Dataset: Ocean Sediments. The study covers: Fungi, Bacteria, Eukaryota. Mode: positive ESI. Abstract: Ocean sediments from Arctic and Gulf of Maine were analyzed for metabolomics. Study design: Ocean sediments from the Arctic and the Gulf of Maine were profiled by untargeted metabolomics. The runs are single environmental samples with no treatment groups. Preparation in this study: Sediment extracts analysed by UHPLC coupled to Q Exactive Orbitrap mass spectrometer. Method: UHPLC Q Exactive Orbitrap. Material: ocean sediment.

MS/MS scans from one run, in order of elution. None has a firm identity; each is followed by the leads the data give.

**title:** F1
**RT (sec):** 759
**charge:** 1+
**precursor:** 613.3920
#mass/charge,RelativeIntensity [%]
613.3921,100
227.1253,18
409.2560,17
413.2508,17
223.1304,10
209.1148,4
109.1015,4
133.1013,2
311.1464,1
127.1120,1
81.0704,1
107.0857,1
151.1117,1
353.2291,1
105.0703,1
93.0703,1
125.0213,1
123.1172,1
By mass alone: 151.1117 C10H15O+, 133.1013 C10H13+, 127.1120 C8H15O+, 109.1015 C8H13+, 107.0857 C8H11+, 81.0704 C6H9+.

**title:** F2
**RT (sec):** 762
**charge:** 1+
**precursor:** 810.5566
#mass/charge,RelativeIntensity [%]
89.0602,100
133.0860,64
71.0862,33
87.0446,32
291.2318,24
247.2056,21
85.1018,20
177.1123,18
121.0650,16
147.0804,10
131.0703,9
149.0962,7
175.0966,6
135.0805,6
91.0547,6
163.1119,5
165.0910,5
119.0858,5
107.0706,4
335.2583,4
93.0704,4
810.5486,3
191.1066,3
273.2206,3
Tentatively CCCCCCCCCc1ccc(OCCOCCOCCOCCOCCOCCOCCOCCOCCOCCOCCOCCOCCO)cc1 or a related isomer (C41H76O14, [M+NH4]+).
Annotated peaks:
71.0862 = C5H11+
85.1018 = C6H13+
87.0446 = C4H7O2+
89.0602 = C4H9O2+
91.0547 = C7H7+
107.0706 = C4H11O3+
119.0858 = C9H11+
121.0650 = C8H9O+
131.0703 = C6H11O3+
133.0860 = C6H13O3+
135.0805 = C9H11O+
147.0804 = C10H11O+
149.0962 = C10H13O+
163.1119 = C11H15O+
165.0910 = C10H13O2+
175.0966 = C8H15O4+
177.1123 = C8H17O4+
247.2056 = C17H27O+
291.2318 = C19H31O2+
335.2583 = C21H35O3+
Candidates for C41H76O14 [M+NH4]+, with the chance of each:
CCCCCCCCCc1ccc(OCCOCCOCCOCCOCCOCCOCCOCCOCCOCCOCCOCCOCCO)cc1: 23%
CCCCCCC(C)(C)c1ccc(OCCOCCOCCOCCOCCOCCOCCOCCOCCOCCOCCOCCOCCO)cc1: 5%
CCC(C)CCC(CC)c1ccc(OCCOCCOCCOCCOCCOCCOCCOCCOCCOCCOCCOCCOCCO)cc1: 5%
CCCCCC(C)(CC)c1ccc(OCCOCCOCCOCCOCCOCCOCCOCCOCCOCCOCCOCCOCCO)cc1: 3%
something else: 64%

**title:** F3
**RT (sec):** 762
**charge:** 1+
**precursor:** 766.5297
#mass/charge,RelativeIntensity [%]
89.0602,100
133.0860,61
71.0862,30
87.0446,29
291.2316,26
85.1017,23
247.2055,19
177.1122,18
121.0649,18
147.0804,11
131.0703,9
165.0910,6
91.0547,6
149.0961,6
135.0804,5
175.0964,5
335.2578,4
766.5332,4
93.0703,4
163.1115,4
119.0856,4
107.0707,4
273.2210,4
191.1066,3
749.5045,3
Tentatively CCCCCCCCCc1ccc(OCCOCCOCCOCCOCCOCCOCCOCCOCCOCCOCCOCCO)cc1 or a related isomer (C39H72O13, [M+NH4]+).
Annotated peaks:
71.0862 = C5H11+
85.1017 = C6H13+
87.0446 = C4H7O2+
89.0602 = C4H9O2+
91.0547 = C7H7+
93.0703 = C7H9+
121.0649 = C8H9O+
131.0703 = C6H11O3+
133.0860 = C6H13O3+
135.0804 = C9H11O+
147.0804 = C10H11O+
149.0961 = C10H13O+
165.0910 = C10H13O2+
175.0964 = C8H15O4+
177.1122 = C8H17O4+
247.2055 = C17H27O+
291.2316 = C19H31O2+
335.2578 = C21H35O3+
766.5332 = C39H76NO13+ (precursor)
Candidates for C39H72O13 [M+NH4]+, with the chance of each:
CCCCCCCCCc1ccc(OCCOCCOCCOCCOCCOCCOCCOCCOCCOCCOCCOCCO)cc1: 33%
CCCCCCC(C)(C)c1ccc(OCCOCCOCCOCCOCCOCCOCCOCCOCCOCCOCCOCCO)cc1: 4%
something else: 63%

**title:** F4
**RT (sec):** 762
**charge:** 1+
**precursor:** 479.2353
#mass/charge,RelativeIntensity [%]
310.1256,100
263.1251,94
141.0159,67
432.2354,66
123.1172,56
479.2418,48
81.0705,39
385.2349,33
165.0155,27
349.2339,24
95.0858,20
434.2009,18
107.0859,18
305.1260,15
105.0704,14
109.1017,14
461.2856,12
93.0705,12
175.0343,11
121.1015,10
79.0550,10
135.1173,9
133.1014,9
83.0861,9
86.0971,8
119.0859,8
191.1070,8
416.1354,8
Ion C22H36N2NaO8+, likely [M+Na]+ of C22H36N2O8; structure open. A better scan would help confirm this.
Annotated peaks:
79.0550 = C6H7+
81.0705 = C6H9+
83.0861 = C6H11+
86.0971 = C5H12N+
93.0705 = C7H9+
95.0858 = C7H11+
105.0704 = C8H9+
107.0859 = C8H11+
109.1017 = C8H13+
119.0859 = C9H11+
121.1015 = C9H13+
123.1172 = C9H15+
133.1014 = C10H13+
135.1173 = C10H15+
141.0159 = C4H6NaO4+
191.1070 = C12H15O2+
349.2339 = C16H33N2O6+
385.2349 = C19H33N2O6+ (loss of C3H3NaO2)
479.2418 = C22H36N2NaO8+ (precursor)

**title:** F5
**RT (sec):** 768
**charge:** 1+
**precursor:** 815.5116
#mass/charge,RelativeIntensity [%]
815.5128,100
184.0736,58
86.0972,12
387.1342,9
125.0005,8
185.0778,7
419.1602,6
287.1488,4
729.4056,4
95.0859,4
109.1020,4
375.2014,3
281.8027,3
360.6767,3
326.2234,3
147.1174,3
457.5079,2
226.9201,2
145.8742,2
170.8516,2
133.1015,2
By mass alone: 95.0859 C7H11+, 86.0972 C5H12N+.

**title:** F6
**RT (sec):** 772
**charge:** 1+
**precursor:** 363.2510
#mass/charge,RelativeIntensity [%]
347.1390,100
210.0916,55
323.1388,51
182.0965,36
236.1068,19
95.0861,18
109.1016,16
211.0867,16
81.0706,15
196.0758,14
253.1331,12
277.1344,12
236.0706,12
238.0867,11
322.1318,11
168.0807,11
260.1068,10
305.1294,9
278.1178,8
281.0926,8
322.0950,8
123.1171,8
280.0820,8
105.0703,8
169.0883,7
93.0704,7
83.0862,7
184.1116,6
By mass alone: 123.1171 C9H15+, 109.1016 C8H13+, 105.0703 C8H9+, 95.0861 C7H11+, 93.0704 C7H9+, 83.0862 C6H11+, 81.0706 C6H9+.

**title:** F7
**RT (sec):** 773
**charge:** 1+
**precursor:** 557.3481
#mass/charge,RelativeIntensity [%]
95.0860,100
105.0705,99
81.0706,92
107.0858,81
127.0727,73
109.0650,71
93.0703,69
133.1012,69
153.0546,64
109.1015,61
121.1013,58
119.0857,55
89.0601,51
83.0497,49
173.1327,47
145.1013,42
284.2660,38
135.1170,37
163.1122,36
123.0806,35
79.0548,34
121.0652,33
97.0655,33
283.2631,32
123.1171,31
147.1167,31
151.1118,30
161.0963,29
Ion C33H49O7+, likely [M+H]+ of C33H48O7; structure open.
Annotated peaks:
79.0548 = C6H7+
81.0706 = C6H9+
83.0497 = C5H7O+
93.0703 = C7H9+
95.0860 = C7H11+
97.0655 = C6H9O+
105.0705 = C8H9+
107.0858 = C8H11+
109.0650 = C7H9O+
109.1015 = C8H13+
119.0857 = C9H11+
121.0652 = C8H9O+
121.1013 = C9H13+
123.0806 = C8H11O+
123.1171 = C9H15+
133.1012 = C10H13+
135.1170 = C10H15+
145.1013 = C11H13+
147.1167 = C11H15+
151.1118 = C10H15O+
153.0546 = C8H9O3+
161.0963 = C11H13O+
163.1122 = C11H15O+
173.1327 = C13H17+
283.2631 = C18H35O2+
Candidates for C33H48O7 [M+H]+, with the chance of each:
Kazusamycin, CCC(C=CC1OC(=O)C=CC1C)=CC(C)CC=CC(C)=CC(CO)C(=O)C(C)C(O)C(C)CC(C)=CC(=O)O: 10%
something else: 90%

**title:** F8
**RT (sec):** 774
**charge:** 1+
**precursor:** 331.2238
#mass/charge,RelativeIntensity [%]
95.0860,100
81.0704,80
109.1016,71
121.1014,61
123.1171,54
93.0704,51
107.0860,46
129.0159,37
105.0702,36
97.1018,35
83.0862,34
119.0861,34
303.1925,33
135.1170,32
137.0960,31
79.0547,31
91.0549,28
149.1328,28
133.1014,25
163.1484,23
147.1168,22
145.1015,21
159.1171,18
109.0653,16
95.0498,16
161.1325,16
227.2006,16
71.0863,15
Formula candidates: C19H32NaO3+ (91% of fragment height); C16H31N2O5+ (95% of fragment height). Precursor loses C2H4 to 303.1925. By mass alone: 163.1484 C12H19+, 161.1325 C12H17+, 149.1328 C11H17+, 147.1168 C11H15+, 137.0960 C9H13O+, 135.1170 C10H15+, 133.1014 C10H13+, 123.1171 C9H15+, 121.1014 C9H13+, 119.0861 C9H11+, 109.1016 C8H13+, 109.0653 C7H9O+, 107.0860 C8H11+, 105.0702 C8H9+, 97.1018 C7H13+, 95.0860 C7H11+, 95.0498 C6H7O+, 93.0704 C7H9+, 91.0549 C7H7+, 83.0862 C6H11+, 81.0704 C6H9+, 79.0547 C6H7+. Often a marker: 91.0549 (benzyl or tropylium); isomers are possible.
